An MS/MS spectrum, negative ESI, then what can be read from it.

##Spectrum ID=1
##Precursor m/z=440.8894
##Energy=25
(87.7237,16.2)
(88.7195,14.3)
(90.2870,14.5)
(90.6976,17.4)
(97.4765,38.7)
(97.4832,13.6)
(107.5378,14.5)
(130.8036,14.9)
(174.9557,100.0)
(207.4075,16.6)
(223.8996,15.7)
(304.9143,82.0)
Reads as inorganic or metal-containing ion. This scan alone may not settle the call. Eluted at 3.9 min.

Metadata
Organism: Homo sapiens
Instrument: Thermo Q Exactive Orbitrap
Sample: material: renal cancer cells; medium: DMEM with 10% fetal bovine serum; method: negative ion mode; genotype: STBD1 knockdown (shSTBD1); strain: RCC4; extract: methanol-chloroform lipid extraction
Study: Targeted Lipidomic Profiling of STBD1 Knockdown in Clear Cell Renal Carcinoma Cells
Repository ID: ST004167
